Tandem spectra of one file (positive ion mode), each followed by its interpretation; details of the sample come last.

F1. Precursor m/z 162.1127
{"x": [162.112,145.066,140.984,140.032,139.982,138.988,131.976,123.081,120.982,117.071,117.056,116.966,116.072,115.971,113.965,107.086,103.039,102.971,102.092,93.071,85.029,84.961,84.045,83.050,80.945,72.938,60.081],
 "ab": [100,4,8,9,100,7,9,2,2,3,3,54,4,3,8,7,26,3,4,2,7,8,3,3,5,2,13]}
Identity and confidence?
Ion formula C7H16NO3+; adduct and structure open. Some main peaks are unassigned, so the spectrum may be mixed. It comes off at 3.5 min.

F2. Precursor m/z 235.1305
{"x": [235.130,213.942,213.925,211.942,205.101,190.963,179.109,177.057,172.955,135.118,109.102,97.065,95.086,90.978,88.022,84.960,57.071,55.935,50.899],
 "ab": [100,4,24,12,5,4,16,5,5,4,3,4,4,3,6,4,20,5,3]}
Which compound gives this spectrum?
Ion formula C12H20NaO3+; adduct and structure open. This ion alone may not settle the call. It comes off at 3.6 min.

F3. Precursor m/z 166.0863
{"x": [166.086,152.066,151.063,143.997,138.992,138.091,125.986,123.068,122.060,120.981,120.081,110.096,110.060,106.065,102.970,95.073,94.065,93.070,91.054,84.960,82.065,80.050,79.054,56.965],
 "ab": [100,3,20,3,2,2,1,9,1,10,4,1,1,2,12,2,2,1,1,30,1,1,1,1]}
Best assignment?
Likely formula C9H11NO2 ([M+H]+, ion C9H12NO2+). It comes off at 3.5 min.

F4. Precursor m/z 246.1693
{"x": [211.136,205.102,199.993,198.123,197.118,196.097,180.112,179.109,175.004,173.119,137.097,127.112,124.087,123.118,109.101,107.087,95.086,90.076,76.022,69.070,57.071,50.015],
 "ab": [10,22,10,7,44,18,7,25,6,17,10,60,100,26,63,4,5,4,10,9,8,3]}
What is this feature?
Ion formula C12H24NO4+; adduct and structure open. This ion alone may not settle the call. It comes off at 3.5 min.

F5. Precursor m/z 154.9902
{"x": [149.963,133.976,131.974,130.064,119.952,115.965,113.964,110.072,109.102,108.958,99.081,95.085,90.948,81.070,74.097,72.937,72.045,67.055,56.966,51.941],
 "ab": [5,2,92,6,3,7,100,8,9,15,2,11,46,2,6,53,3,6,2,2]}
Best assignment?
Likely inorganic or metal-containing ion. It comes off at 3.5 min.

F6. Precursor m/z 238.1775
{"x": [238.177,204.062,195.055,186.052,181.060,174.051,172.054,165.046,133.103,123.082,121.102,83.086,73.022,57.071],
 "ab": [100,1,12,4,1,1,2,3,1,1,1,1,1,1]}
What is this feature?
Ion formula C12H25NNaO2+; adduct and structure open. This ion alone may not settle the call. It comes off at 3.5 min.

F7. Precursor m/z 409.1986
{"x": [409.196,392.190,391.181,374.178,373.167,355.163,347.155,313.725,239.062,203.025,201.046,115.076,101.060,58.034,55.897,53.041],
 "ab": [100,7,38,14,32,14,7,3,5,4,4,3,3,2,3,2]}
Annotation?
Ion formula C23H30NaO5+; adduct and structure open. This scan alone may not settle the call. It comes off at 3.4 min.

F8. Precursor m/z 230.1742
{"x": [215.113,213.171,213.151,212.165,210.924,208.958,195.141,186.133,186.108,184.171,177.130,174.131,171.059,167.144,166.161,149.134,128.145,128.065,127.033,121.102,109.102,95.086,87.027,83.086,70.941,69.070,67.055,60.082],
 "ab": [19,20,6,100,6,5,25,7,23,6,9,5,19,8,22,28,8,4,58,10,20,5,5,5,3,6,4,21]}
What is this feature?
Ion formula C12H24NO3+; adduct and structure open. This scan alone may not settle the call. It comes off at 3.5 min.

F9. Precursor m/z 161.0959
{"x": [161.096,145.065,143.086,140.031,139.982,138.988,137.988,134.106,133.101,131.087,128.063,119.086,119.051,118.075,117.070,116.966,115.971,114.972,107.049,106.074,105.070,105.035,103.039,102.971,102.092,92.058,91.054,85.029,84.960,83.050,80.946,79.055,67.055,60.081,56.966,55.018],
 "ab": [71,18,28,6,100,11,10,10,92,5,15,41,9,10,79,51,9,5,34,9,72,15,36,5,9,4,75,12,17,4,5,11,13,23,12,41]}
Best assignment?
Ion formula C11H13O+; adduct and structure open. It comes off at 3.6 min.
Peaks: 161.096 C11H13O+ precursor | 145.065 C10H9O+ loss of CH4 | 143.086 C11H11+ loss of H2O | 133.101 C10H13+ loss of CO | 119.086 C9H11+ loss of C2H2O | 117.070 C9H9+ loss of C2H4O | 107.049 C7H7O+ loss of C4H6 | 105.070 C8H9+ loss of C3H4O | 105.035 C7H5O+ loss of C4H8 | 91.054 C7H7+ loss of C4H6O | 83.050 C5H7O+ loss of C6H6 | 79.055 C6H7+ loss of C5H6O | 67.055 C5H7+ loss of C6H6O | 55.018 C3H3O+

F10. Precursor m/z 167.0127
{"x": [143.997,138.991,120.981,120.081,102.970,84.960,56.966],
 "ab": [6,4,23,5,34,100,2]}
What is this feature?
Likely inorganic or metal-containing ion. It comes off at 3.6 min.

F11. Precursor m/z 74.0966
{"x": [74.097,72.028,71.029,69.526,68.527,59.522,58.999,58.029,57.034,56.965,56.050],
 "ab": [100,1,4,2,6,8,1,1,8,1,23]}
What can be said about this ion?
Tentative composition C4H12N+. This scan alone may not settle the call. It comes off at 3.6 min.

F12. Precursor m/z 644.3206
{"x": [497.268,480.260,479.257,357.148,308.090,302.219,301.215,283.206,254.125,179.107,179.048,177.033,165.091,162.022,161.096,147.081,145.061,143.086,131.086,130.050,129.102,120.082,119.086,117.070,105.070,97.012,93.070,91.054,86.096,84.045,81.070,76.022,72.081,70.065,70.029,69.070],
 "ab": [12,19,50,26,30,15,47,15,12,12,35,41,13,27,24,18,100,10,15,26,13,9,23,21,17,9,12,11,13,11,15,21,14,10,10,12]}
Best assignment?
Likely formula C30H49N3O10S ([M+H]+, ion C30H50N3O10S+). It comes off at 3.6 min.
Peaks: 283.206 C20H27O+ | 254.125 C9H20NO7+ | 179.107 C11H15O2+ | 165.091 C10H13O2+ | 162.022 C5H8NO3S+ | 161.096 C11H13O+ | 147.081 C10H11O+ | 145.061 C5H9N2O3+ | 143.086 C11H11+ | 131.086 C10H11+ | 130.050 C5H8NO3+ | 129.102 C6H13N2O+ | 120.082 C8H10N+ | 119.086 C9H11+ | 117.070 C9H9+ | 105.070 C8H9+ | 97.012 C5H5S+ | 93.070 C7H9+ | 91.054 C7H7+ | 86.096 C5H12N+ | 84.045 C4H6NO+ | 81.070 C6H9+ | 76.022 C2H6NS+ | 72.081 C4H10N+ | 70.065 C4H8N+ | 70.029 C3H4NO+ | 69.070 C5H9+
Structure candidates for C30H49N3O10S [M+H]+, most likely first: CCCCCC=CCC(O)C(C=CC(O)CC=CCCCC(=O)O)SCC(NC(=O)CCC(N)C(=O)O)C(=O)NCC(=O)O: 42% | hepoxilin A3-C (14R), CCCCCC(O)C(C=CC(O)CC=CCC=CCCCC(=O)O)SCC(NC(=O)CCC(N)C(=O)O)C(=O)NCC(=O)O: 4% | S-(Prostaglanding A1)-glutathione, CCCCCC(O)C=CC1C(SCC(NC(=O)CCC(N)C(=O)O)C(=O)NCC(=O)O)CC(=O)C1CCCCCCC(=O)O: 4% | 11,12-dihydro-(12R)-hydroxyleukotriene C4, CCCCCC=CCC(O)CC=CC=CC(SCC(NC(=O)CCC(N)C(=O)O)C(=O)NCC(=O)O)C(O)CCCC(=O)O: 4% | other: 46%

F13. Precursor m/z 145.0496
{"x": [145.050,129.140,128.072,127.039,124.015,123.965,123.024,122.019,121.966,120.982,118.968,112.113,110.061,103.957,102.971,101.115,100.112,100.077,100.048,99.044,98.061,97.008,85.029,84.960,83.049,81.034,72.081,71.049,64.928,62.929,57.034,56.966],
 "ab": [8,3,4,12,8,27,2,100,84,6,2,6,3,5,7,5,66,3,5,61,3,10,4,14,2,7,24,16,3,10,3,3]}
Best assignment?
Ion formula C6H9O4+; adduct and structure open. Some main peaks are unassigned, so the spectrum may be mixed. It comes off at 3.6 min.

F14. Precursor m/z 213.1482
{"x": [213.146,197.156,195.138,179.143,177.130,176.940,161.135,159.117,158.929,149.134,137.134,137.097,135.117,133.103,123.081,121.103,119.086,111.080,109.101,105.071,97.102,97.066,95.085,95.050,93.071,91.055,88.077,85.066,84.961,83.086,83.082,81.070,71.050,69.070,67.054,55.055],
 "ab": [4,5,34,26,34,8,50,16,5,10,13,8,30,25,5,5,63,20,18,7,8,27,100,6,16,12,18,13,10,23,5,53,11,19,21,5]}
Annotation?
Ion formula C12H21O3+; adduct and structure open. This scan alone may not settle the call. It comes off at 3.6 min.
Peaks: 213.146 C12H21O3+ precursor | 195.138 C12H19O2+ loss of H2O | 159.117 C12H15+ loss of 3 H2O | 137.097 C9H13O+ loss of C3H8O2 | 135.117 C10H15+ loss of C2H6O3 | 123.081 C8H11O+ loss of C4H10O2 | 119.086 C9H11+ loss of C3H10O3 | 111.080 C7H11O+ | 109.101 C8H13+ | 105.071 C8H9+ | 97.102 C7H13+ | 97.066 C6H9O+ | 95.085 C7H11+ | 95.050 C6H7O+ | 93.071 C7H9+ | 91.055 C7H7+ | 85.066 C5H9O+ | 83.086 C6H11+ | 81.070 C6H9+ | 71.050 C4H7O+ | 69.070 C5H9+ | 67.054 C5H7+ | 55.055 C4H7+

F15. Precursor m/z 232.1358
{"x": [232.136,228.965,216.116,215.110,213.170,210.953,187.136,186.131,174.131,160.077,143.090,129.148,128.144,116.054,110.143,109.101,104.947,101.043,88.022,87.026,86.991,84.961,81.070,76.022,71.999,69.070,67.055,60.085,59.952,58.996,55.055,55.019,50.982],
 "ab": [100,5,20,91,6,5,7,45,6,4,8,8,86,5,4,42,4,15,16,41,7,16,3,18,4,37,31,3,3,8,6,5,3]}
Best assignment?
[M+H]+ of C11H21NO2S; best candidate, uncertain: 2-heptyl-1,3-thiazolidine-4-carboxylic acid, CCCCCCCC1NC(C(=O)O)CS1. It comes off at 3.4 min.
Peaks: 232.136 C11H22NO2S+ precursor | 215.110 C11H19O2S+ loss of NH3 | 186.131 C10H20NS+ loss of CH2O2 | 174.131 C9H20NS+ loss of C2H2O2 | 143.090 C8H15S+ loss of C3H7NO2 | 128.144 C8H18N+ | 116.054 C5H10NS+ | 109.101 C8H13+ | 101.043 C5H9S+ | 88.022 C3H6NS+ | 87.026 C4H7S+ | 86.991 C3H3OS+ | 76.022 C2H6NS+ | 69.070 C5H9+ | 67.055 C5H7+ | 58.996 C2H3S+ | 55.055 C4H7+ | 55.019 C3H3O+
Structure candidates for C11H21NO2S [M+H]+, most likely first: 2-heptyl-1,3-thiazolidine-4-carboxylic acid, CCCCCCCC1NC(C(=O)O)CS1: 50% | 2-heptan-3-yl-1,3-thiazolidine-4-carboxylic acid, CCCCC(CC)C1NC(C(=O)O)CS1: 6% | other: 44%

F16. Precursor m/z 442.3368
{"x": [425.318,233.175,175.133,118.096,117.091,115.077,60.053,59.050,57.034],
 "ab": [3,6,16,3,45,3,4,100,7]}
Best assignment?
[M+NH4]+ of C21H44O8, probably PPG (7), CC(O)COC(C)COC(C)COC(C)COC(C)COC(C)COC(C)CO. It comes off at 3.6 min.
Peaks: 233.175 C12H25O4+ | 175.133 C9H19O3+ | 117.091 C6H13O2+ | 59.050 C3H7O+ | 57.034 C3H5O+
Structure candidates for C21H44O8 [M+NH4]+, most likely first: PPG (7), CC(O)COC(C)COC(C)COC(C)COC(C)COC(C)COC(C)CO: 86% | CC(O)COCC(C)OCC(C)OCC(C)OCC(C)OCC(C)OCC(C)O: 3% | other: 11%

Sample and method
Organism: Mus musculus
Mass spectrometer: Q-Exactive
Preparation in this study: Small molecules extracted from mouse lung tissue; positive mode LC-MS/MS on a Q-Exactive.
Material: lung tissue
Time: 4 weeks
Method: positive mode LC-MS/MS, Q-Exactive
Latitude and longitude as deposited: 32.84 N, 117.26 W
Genotype: LDLR knockout
Setting: In chamber
Medium: high-fat diet
Treatment: intermittent hypoxia/hypercapnia (IHH)
Data set: Mouse Lung Tissue Extract
